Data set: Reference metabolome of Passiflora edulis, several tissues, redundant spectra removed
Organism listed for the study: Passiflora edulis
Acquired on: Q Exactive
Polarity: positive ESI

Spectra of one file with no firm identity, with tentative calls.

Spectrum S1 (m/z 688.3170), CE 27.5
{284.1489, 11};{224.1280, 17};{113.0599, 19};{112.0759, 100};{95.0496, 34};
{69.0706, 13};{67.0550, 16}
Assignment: Fragments with one fitting formula: 113.0599 C6H9O2+, 112.0759 C6H10NO+, 95.0496 C6H7O+. Formula: undetermined. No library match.

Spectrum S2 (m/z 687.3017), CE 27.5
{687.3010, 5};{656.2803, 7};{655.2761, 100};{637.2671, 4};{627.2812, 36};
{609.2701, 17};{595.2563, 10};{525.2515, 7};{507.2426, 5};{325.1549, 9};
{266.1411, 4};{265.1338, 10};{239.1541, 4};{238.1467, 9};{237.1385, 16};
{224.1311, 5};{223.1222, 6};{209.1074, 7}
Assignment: Likely formula C37H42N4O9 ([M+H]+, ion C37H43N4O9+).
Annotated peaks: m/z 687.3010 C37H43N4O9+ precursor | m/z 655.2761 C36H39N4O8+ (loss of CH4O) | m/z 637.2671 C36H37N4O7+ (loss of CH6O2) | m/z 627.2812 C35H39N4O7+ (loss of C2H4O2) | m/z 609.2701 C32H39N3O9+• | m/z 595.2563 C34H35N4O6+ (loss of C3H8O3) | m/z 525.2515 C31H33N4O4+ | m/z 325.1549 C19H21N2O3+ | m/z 265.1338 C17H17N2O+ | m/z 239.1541 C16H19N2+ | m/z 237.1385 C16H17N2+ | m/z 209.1074 C14H13N2+

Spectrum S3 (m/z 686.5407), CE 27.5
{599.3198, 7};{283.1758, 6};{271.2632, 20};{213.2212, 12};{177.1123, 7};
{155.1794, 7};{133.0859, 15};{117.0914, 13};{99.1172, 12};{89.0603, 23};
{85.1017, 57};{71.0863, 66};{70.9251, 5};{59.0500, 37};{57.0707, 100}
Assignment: Likely formula C35H72O11 ([M+NH4]+, ion C35H76NO11+).
Candidates for C35H72O11 [M+NH4]+, with the chance of each: CCCCCCCCCCOCC(C)OCC(C)OCC(C)OCC(C)OCC(C)OCCOCCOCCOCCOCCO (in silico) (0.20) | none of these (0.80)
Annotated peaks: m/z 283.1758 C12H27O7+ | m/z 271.2632 C17H35O2+ | m/z 213.2212 C14H29O+ | m/z 177.1123 C8H17O4+ | m/z 155.1794 C11H23+ | m/z 133.0859 C6H13O3+ | m/z 117.0914 C6H13O2+ | m/z 99.1172 C7H15+ | m/z 89.0603 C4H9O2+ | m/z 85.1017 C6H13+ | m/z 71.0863 C5H11+ | m/z 59.0500 C3H7O+ | m/z 57.0707 C4H9+

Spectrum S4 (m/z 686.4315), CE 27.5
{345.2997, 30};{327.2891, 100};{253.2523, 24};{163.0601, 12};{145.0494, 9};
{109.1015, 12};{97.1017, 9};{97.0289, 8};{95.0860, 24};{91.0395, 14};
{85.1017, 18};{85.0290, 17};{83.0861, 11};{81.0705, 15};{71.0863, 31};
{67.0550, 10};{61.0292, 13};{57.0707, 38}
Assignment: Tentative composition C32H64NO14+.
Annotated peaks: m/z 345.2997 C20H41O4+ | m/z 327.2891 C20H39O3+ | m/z 253.2523 C17H33O+ | m/z 163.0601 C6H11O5+ | m/z 145.0494 C6H9O4+ | m/z 109.1015 C8H13+ | m/z 97.1017 C7H13+ | m/z 97.0289 C5H5O2+ | m/z 95.0860 C7H11+ | m/z 91.0395 C3H7O3+ | m/z 85.1017 C6H13+ | m/z 85.0290 C4H5O2+ | m/z 83.0861 C6H11+ | m/z 81.0705 C6H9+ | m/z 71.0863 C5H11+ | m/z 67.0550 C5H7+ | m/z 61.0292 C2H5O2+ | m/z 57.0707 C4H9+

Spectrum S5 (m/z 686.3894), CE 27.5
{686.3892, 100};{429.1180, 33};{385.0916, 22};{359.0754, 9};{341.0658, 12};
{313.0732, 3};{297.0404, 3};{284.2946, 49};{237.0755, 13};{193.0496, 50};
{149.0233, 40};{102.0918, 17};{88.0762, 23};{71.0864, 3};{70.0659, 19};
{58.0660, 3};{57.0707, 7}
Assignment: Fragments with one fitting formula: 149.0233 C8H5O3+, 102.0918 C5H12NO+, 88.0762 C4H10NO+. Commonly read as 149.0233 (phthalate), though other structures fit. Formula: undetermined. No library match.

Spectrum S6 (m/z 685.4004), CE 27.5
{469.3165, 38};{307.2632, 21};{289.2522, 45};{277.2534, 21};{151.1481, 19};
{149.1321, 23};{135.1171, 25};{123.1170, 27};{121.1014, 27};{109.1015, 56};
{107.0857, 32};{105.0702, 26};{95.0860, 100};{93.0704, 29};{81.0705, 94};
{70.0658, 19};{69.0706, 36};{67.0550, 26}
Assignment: Fragments with one fitting formula: 151.1481 C11H19+, 135.1171 C10H15+, 123.1170 C9H15+, 121.1014 C9H13+, 109.1015 C8H13+, 107.0857 C8H11+, 105.0702 C8H9+, 95.0860 C7H11+, 93.0704 C7H9+, 81.0705 C6H9+. Formula: undetermined. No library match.

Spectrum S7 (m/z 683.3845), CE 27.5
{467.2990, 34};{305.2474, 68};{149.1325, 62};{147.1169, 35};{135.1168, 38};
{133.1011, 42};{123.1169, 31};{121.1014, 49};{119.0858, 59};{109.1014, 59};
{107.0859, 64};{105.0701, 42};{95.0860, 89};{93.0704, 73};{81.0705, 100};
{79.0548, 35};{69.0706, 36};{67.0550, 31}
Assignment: Fragments with one fitting formula: 149.1325 C11H17+, 147.1169 C11H15+, 135.1168 C10H15+, 133.1011 C10H13+, 123.1169 C9H15+, 121.1014 C9H13+, 119.0858 C9H11+, 109.1014 C8H13+, 107.0859 C8H11+, 105.0701 C8H9+, 95.0860 C7H11+, 93.0704 C7H9+, 81.0705 C6H9+, 79.0548 C6H7+. Formula: undetermined. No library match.

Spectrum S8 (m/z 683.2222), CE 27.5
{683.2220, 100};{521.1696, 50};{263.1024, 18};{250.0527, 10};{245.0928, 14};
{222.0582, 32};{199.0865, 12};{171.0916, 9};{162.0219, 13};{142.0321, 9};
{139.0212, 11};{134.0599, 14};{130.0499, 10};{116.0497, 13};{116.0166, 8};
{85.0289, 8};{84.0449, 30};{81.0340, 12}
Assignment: Losses from the precursor: C6H10O5 to 521.1696. Fragments with one fitting formula: 171.0916 C11H11N2+, 134.0599 C8H8NO+, 130.0499 C5H8NO3+, 116.0497 C8H6N+, 85.0289 C4H5O2+, 84.0449 C4H6NO+, 81.0340 C5H5O+. Commonly read as 84.0449 (glutamate or glutamine fragment), though other structures fit. Formula: undetermined. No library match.

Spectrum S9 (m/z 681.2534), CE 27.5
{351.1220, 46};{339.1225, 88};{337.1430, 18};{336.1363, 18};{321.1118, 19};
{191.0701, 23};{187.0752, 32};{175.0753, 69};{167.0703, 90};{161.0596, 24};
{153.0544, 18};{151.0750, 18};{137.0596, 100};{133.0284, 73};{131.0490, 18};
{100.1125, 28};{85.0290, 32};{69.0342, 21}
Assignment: Tentative composition C36H41O13+.
Annotated peaks: m/z 339.1225 C20H19O5+ | m/z 336.1363 C21H20O4+• | m/z 191.0701 C11H11O3+ | m/z 187.0752 C12H11O2+ | m/z 175.0753 C11H11O2+ | m/z 167.0703 C9H11O3+ | m/z 161.0596 C10H9O2+ | m/z 153.0544 C8H9O3+ | m/z 151.0750 C9H11O2+ | m/z 137.0596 C8H9O2+ | m/z 133.0284 C8H5O2+ | m/z 131.0490 C9H7O+ | m/z 85.0290 C4H5O2+ | m/z 69.0342 C4H5O+

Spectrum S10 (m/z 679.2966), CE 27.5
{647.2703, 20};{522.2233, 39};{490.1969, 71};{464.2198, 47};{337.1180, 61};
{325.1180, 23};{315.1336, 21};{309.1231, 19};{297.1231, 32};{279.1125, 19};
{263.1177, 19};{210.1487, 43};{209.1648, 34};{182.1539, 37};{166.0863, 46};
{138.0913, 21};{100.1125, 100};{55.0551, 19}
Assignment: Tentatively Hv-NCC-1, COC(=O)C1C(=O)c2c([nH]c(Cc3[nH]c(C=O)c(C)c3CCO)c2C)C1c1[nH]c(CC2NC(=O)C(C(O)CO)=C2C)c(C)c1CCC(=O)O or a related isomer (C35H42N4O10, [M+H]+). Class: Tetrapyrroles and derivatives.
Candidates for C35H42N4O10 [M+H]+, with the chance of each: Hv-NCC-1, COC(=O)C1C(=O)c2c([nH]c(Cc3[nH]c(C=O)c(C)c3CCO)c2C)C1c1[nH]c(CC2NC(=O)C(C(O)CO)=C2C)c(C)c1CCC(=O)O (0.33) | none of these (0.67)
Annotated peaks: m/z 522.2233 C28H32N3O7+ | m/z 490.1969 C27H28N3O6+ | m/z 464.2198 C26H30N3O5+ | m/z 325.1180 C18H17N2O4+ | m/z 315.1336 C17H19N2O4+ | m/z 309.1231 C18H17N2O3+ | m/z 297.1231 C17H17N2O3+ | m/z 279.1125 C17H15N2O2+ | m/z 263.1177 C17H15N2O+ | m/z 210.1487 C12H20NO2+ | m/z 209.1648 C12H21N2O+ | m/z 182.1539 C11H20NO+ | m/z 166.0863 C9H12NO2+ | m/z 138.0913 C8H12NO+ | m/z 100.1125 C6H14N+ | m/z 55.0551 C4H7+

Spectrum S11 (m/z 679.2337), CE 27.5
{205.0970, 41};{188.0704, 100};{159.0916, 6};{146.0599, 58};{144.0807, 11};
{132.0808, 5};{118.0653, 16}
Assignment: Fragments with one fitting formula: 159.0916 C10H11N2+, 146.0599 C9H8NO+, 144.0807 C10H10N+, 118.0653 C8H8N+. Formula: undetermined. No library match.

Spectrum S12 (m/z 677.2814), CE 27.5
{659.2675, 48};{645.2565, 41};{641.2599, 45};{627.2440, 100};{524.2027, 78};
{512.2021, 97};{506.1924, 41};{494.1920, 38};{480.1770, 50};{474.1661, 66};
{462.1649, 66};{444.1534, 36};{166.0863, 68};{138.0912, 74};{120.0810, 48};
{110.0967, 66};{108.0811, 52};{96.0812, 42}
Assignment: Likely formula C35H40N4O10 ([M+H]+, ion C35H41N4O10+).
Annotated peaks: m/z 645.2565 C34H37N4O9+ (loss of CH4O) | m/z 524.2027 C27H30N3O8+ | m/z 506.1924 C27H28N3O7+ | m/z 494.1920 C26H28N3O7+ | m/z 480.1770 C25H26N3O7+ | m/z 474.1661 C26H24N3O6+ | m/z 462.1649 C22H26N2O9+• | m/z 444.1534 C22H24N2O8+• | m/z 166.0863 C9H12NO2+ | m/z 138.0912 C8H12NO+ | m/z 120.0810 C8H10N+ | m/z 110.0967 C7H12N+ | m/z 108.0811 C7H10N+ | m/z 96.0812 C6H10N+

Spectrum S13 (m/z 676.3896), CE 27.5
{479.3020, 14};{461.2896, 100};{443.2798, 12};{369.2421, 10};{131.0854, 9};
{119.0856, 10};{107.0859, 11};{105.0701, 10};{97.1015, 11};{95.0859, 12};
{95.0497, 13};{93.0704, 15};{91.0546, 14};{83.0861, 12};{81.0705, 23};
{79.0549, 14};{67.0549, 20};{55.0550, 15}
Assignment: Likely formula C33H54O13 ([M+NH4]+, ion C33H58NO13+).
Annotated peaks: m/z 479.3020 C27H43O7+ | m/z 369.2421 C24H33O3+ | m/z 131.0854 C10H11+ | m/z 119.0856 C9H11+ | m/z 107.0859 C8H11+ | m/z 105.0701 C8H9+ | m/z 97.1015 C7H13+ | m/z 95.0859 C7H11+ | m/z 95.0497 C6H7O+ | m/z 93.0704 C7H9+ | m/z 91.0546 C7H7+ | m/z 83.0861 C6H11+ | m/z 81.0705 C6H9+ | m/z 79.0549 C6H7+ | m/z 67.0549 C5H7+ | m/z 55.0550 C4H7+

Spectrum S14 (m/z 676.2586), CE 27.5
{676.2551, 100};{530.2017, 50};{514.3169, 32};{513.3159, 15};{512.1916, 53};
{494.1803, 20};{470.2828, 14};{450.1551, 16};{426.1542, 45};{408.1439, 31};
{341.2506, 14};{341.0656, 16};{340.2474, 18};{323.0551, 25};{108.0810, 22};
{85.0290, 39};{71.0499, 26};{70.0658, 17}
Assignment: Losses from the precursor: C6H10O4 to 530.2017. Fragments with one fitting formula: 108.0810 C7H10N+, 85.0290 C4H5O2+. Formula: undetermined. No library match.

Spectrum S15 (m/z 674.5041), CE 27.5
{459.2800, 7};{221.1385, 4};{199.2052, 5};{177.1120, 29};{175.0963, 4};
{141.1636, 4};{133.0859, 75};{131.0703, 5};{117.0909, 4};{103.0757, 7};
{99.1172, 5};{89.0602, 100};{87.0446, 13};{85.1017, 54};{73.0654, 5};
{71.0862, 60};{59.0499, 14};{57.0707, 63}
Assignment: Tentatively CCCCCCCCCCCOCCOCCOCCOCCOCCOCCOCCOCCOCCOCCOCCO or a related isomer (C33H68O12, [M+NH4]+).
Candidates for C33H68O12 [M+NH4]+, with the chance of each: CCCCCCCCCCCOCCOCCOCCOCCOCCOCCOCCOCCOCCOCCOCCO (0.65) | none of these (0.35)
Annotated peaks: m/z 459.2800 C20H43O11+ | m/z 221.1385 C10H21O5+ | m/z 199.2052 C13H27O+ | m/z 177.1120 C8H17O4+ | m/z 175.0963 C8H15O4+ | m/z 141.1636 C10H21+ | m/z 133.0859 C6H13O3+ | m/z 131.0703 C6H11O3+ | m/z 117.0909 C6H13O2+ | m/z 103.0757 C5H11O2+ | m/z 99.1172 C7H15+ | m/z 89.0602 C4H9O2+ | m/z 87.0446 C4H7O2+ | m/z 85.1017 C6H13+ | m/z 73.0654 C4H9O+ | m/z 71.0862 C5H11+ | m/z 59.0499 C3H7O+ | m/z 57.0707 C4H9+
